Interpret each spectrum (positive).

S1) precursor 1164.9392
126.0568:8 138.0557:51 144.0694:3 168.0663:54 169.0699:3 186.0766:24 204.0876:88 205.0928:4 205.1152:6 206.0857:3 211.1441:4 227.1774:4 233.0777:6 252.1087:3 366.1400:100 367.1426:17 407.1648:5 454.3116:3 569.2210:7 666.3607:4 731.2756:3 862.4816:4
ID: Small ions: 168.0663 C8H10NO3+, 138.0557 C7H8NO2+. Formula: undetermined. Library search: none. Retention time: 3.7 min.

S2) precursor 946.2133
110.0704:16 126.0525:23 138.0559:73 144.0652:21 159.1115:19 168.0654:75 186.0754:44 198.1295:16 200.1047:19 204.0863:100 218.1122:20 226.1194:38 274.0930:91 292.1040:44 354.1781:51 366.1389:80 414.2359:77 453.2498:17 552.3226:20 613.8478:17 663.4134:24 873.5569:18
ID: Small ions: 144.0652 C6H10NO3+, 138.0559 C7H8NO2+. Formula: undetermined. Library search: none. Retention time: 3.8 min.

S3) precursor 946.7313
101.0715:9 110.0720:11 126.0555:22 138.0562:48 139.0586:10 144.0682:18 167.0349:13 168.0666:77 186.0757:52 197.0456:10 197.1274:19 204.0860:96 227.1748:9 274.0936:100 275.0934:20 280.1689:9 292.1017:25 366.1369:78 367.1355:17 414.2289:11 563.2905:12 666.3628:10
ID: Small ions: 126.0555 C6H8NO2+, 101.0715 C4H9N2O+. Formula: undetermined. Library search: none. Retention time: 3.8 min.

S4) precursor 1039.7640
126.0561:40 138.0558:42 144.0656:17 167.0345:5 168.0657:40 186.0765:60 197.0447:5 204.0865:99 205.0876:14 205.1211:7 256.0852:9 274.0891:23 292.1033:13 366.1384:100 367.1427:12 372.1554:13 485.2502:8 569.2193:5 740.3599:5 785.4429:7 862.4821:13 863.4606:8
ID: Small ions: 168.0657 C8H10NO3+, 144.0656 C6H10NO3+, 138.0558 C7H8NO2+. Formula: undetermined. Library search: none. Retention time: 3.8 min.

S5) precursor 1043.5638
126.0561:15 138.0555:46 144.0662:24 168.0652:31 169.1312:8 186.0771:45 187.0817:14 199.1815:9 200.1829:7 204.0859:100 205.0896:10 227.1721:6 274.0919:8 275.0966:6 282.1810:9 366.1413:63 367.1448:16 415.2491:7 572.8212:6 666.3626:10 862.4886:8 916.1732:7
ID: Small ions: 144.0662 C6H10NO3+, 138.0555 C7H8NO2+. Formula: undetermined. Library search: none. Retention time: 3.8 min.

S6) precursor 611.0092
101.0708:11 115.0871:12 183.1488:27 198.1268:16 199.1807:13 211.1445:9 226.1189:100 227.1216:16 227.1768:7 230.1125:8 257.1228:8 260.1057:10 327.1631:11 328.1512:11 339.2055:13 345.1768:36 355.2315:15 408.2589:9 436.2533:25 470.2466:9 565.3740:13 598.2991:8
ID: Small ions: 115.0871 C5H11N2O+, 101.0708 C4H9N2O+. Formula: undetermined. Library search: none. Retention time: 3.9 min.

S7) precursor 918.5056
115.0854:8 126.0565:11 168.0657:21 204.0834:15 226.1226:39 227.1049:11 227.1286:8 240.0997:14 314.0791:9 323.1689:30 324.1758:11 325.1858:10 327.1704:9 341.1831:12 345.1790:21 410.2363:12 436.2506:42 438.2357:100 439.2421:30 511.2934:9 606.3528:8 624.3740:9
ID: Best ion formula, uncertain: C45H76NO18+. Retention time: 3.9 min.
Annotated peaks: 624.3740 = C33H54NO10+; 439.2421 = C34H31+; 438.2357 = C19H36NO10+; 436.2506 = C27H34NO4+; 345.1790 = C16H27NO7+•; 341.1831 = C17H27NO6+•; 325.1858 = C14H29O8+; 324.1758 = C24H22N+; 323.1689 = C14H27O8+; 240.0997 = C12H16O5+•; 226.1226 = C15H16NO+; 168.0657 = C8H10NO3+

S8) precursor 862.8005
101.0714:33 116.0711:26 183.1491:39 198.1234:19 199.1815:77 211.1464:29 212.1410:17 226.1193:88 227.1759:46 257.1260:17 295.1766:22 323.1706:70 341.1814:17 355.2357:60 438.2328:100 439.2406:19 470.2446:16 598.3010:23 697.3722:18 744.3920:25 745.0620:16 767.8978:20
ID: Small ions: 116.0711 C5H10NO2+, 101.0714 C4H9N2O+. Formula: undetermined. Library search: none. Retention time: 4.2 min.

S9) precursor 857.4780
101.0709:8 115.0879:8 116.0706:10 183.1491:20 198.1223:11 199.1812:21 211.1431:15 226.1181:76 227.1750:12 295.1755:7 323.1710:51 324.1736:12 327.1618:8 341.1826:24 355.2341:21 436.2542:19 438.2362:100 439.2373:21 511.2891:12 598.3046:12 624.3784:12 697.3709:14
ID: Small ions: 116.0706 C5H10NO2+, 101.0709 C4H9N2O+. Formula: undetermined. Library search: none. Retention time: 4.2 min.

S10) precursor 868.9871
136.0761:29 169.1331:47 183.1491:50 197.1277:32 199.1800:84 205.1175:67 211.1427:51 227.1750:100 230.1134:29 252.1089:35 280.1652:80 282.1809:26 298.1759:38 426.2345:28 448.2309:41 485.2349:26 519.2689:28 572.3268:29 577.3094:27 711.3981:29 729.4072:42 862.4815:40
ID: Small ions: 136.0761 C8H10NO+. Often a marker: 136.0761 (tyrosine immonium); isomers are possible. Formula: undetermined. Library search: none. Retention time: 4.3 min.

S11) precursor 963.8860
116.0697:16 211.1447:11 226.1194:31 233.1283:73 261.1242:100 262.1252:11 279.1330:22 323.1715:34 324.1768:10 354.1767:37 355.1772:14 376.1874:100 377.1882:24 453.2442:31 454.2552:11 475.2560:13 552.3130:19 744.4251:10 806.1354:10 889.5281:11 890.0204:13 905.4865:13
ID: Formula: undetermined. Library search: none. Retention time: 4.4 min.

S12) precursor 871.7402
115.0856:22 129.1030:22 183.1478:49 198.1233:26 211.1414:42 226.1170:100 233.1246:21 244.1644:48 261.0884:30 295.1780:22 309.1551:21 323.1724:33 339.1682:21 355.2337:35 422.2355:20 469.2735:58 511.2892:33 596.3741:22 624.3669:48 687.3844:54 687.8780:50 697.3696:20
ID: Small ions: 129.1030 C6H13N2O+. Formula: undetermined. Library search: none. Retention time: 4.4 min.

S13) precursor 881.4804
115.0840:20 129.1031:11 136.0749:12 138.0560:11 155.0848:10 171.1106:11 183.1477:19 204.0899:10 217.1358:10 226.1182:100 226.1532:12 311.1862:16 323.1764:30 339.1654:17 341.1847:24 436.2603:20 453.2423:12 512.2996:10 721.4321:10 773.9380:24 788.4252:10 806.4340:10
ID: Small ions: 155.0848 C12H11+, 129.1031 C6H13N2O+. Formula: undetermined. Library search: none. Retention time: 4.5 min.

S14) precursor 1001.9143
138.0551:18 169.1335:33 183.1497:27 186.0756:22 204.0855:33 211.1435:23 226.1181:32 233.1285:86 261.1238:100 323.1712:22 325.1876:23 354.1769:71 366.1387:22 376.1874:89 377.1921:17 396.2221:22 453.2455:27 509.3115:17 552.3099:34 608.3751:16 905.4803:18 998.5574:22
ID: Small ions: 138.0551 C7H8NO2+. Formula: undetermined. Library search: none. Retention time: 4.5 min.

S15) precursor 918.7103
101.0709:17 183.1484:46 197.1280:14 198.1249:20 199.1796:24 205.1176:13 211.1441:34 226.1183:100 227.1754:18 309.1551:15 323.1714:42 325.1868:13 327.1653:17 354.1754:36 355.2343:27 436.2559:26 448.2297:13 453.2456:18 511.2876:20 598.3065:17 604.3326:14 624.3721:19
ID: Small ions: 101.0709 C4H9N2O+. Formula: undetermined. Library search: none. Retention time: 4.8 min.

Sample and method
Organism or sample type: Homo sapiens
Mass spectrometer: maXis
Clinical group: healthy
Extract: methanol-water (4:1)
Material: breast milk
Method: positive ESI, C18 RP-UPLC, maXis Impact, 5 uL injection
